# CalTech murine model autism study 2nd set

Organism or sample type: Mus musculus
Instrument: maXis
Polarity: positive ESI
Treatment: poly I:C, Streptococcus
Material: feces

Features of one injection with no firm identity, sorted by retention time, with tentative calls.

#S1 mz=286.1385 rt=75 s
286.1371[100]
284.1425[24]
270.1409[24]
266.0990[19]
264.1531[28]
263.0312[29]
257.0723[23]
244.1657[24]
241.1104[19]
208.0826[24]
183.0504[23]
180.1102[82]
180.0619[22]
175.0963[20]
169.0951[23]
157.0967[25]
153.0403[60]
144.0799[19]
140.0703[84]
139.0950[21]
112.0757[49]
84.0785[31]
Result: Precursor loses C5H7NO3 to 157.0967. Fragments with one fitting formula: 157.0967 C7H13N2O2+, 140.0703 C7H10NO2+, 112.0757 C6H10NO+. No formula scored well. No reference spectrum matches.

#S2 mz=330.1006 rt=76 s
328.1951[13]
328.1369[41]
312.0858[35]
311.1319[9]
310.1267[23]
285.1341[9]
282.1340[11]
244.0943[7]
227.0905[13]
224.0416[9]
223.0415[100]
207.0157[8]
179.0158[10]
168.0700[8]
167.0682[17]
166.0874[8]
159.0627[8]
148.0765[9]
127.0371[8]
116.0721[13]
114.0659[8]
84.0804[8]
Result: Fragments with one fitting formula: 114.0659 C4H8N3O+, 84.0804 C5H10N+. No formula scored well. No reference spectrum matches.

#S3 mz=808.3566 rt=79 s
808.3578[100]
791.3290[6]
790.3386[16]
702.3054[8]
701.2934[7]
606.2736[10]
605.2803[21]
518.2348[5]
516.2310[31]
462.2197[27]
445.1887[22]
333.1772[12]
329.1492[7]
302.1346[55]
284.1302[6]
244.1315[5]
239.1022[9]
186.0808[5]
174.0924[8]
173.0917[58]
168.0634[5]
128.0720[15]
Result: [M+H]+ of C32H53N7O17; a weak lead is CC(=O)NC1C(O)OC(CO)C(O)C1OC(C)C(=O)NC(C)C(=O)NC(CCC(=O)NC(CCCC(N)C(=O)O)C(=O)NC(C)C(=O)NC(C)C(=O)O)C(=O)O or something close to it.
Structure candidates for C32H53N7O17 [M+H]+, most likely first: CC(=O)NC1C(O)OC(CO)C(O)C1OC(C)C(=O)NC(C)C(=O)NC(CCC(=O)NC(CCCC(N)C(=O)O)C(=O)NC(C)C(=O)NC(C)C(=O)O)C(=O)O, p=0.59 | not listed, p=0.41
Peaks: 808.3578 C32H54N7O17+ (precursor) | 791.3290 C32H51N6O17+ loss of NH3 | 701.2934 C26H47N5O17+• | 462.2197 C18H32N5O9+ | 445.1887 C13H29N6O11+ | 333.1772 C13H25N4O6+ | 239.1022 C11H15N2O4+ | 173.0917 C7H13N2O3+

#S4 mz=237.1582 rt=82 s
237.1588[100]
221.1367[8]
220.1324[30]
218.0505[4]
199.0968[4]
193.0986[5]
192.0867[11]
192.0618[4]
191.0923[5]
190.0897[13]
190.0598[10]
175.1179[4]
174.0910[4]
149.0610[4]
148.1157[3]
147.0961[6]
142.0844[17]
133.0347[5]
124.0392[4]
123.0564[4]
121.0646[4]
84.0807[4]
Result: The ion is C13H21N2O2+. This scan alone may not settle the call.

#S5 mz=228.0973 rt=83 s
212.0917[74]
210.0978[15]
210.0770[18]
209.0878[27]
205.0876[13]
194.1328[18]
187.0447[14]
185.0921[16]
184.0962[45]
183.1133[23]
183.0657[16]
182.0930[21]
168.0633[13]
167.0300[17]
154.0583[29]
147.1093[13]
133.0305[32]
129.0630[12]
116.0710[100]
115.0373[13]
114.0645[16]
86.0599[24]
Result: Precursor loses HNCO to 185.0921, CH2O2 to 182.0930. Fragments with one fitting formula: 116.0710 C5H10NO2+, 86.0599 C4H8NO+. No formula scored well. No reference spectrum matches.

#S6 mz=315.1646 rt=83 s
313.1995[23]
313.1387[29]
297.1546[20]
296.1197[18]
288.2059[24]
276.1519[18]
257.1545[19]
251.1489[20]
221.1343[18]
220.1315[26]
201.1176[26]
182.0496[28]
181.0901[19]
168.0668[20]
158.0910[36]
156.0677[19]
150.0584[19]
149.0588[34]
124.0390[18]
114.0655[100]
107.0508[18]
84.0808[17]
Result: Precursor loses H2O to 297.1546, CH2O2 + H2O to 251.1489. Fragments with one fitting formula: 124.0390 C6H6NO2+, 114.0655 C4H8N3O+, 84.0808 C5H10N+. No formula scored well. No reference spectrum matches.

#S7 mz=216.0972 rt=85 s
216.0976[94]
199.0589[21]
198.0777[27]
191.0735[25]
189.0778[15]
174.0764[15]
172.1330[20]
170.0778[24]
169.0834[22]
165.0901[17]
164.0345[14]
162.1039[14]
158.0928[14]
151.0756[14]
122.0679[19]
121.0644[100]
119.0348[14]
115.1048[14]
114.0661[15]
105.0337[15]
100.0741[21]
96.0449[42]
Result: Fragments with one fitting formula: 121.0644 C8H9O+, 119.0348 C5H3N4+, 114.0661 C4H8N3O+, 96.0449 C5H6NO+. No formula scored well. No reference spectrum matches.

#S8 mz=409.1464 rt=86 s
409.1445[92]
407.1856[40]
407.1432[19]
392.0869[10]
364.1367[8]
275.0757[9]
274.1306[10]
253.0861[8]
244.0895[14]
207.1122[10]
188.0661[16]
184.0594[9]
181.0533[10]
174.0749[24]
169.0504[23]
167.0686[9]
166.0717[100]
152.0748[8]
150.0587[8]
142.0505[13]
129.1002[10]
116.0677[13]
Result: Fragments with one fitting formula: 169.0504 C9H5N4+. No formula scored well. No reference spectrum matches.
